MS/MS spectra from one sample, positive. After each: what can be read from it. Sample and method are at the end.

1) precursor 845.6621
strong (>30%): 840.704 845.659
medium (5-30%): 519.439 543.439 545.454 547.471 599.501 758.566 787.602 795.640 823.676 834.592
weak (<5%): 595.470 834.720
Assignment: Best ion formula, uncertain: C53H90NaO6+. tR 9.7 min.

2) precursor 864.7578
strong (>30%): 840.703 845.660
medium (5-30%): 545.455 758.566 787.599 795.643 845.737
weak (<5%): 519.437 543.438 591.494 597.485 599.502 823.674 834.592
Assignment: Best ion formula, uncertain: C53H102NO7+. This scan alone may not settle the call. Some main peaks are unassigned, so the spectrum may be mixed. tR 9.7 min.

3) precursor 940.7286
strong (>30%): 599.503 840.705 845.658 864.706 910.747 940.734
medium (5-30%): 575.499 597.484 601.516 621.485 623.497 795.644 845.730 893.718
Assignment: Best ion formula, uncertain: C61H98NO6+. This scan alone may not settle the call. tR 9.7 min.

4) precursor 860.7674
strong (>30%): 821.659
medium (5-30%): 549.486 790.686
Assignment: Best ion formula, uncertain: C54H102NO6+. This scan alone may not settle the call. Some main peaks are unassigned, so the spectrum may be mixed. tR 9.7 min.

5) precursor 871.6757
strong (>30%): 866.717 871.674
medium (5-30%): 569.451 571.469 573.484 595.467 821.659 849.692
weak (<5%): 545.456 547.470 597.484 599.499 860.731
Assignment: Best ion formula, uncertain: C55H92NaO6+. tR 9.7 min.

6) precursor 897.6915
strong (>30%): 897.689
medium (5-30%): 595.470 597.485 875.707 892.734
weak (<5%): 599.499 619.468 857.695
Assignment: The ion is C57H94NaO6+. tR 9.7 min.

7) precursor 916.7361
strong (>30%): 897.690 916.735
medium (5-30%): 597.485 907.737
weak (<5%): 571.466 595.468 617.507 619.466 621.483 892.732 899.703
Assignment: The ion is C59H98NO6+. tR 9.7 min.

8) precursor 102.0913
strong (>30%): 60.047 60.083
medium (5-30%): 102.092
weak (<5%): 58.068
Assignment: Best ion formula, uncertain: C5H12NO+. tR 9.7 min.

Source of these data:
Source: Homo sapiens
Study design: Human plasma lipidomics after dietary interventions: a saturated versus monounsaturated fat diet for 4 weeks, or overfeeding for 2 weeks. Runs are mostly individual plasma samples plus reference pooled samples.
Sample metadata: material: plasma
Study: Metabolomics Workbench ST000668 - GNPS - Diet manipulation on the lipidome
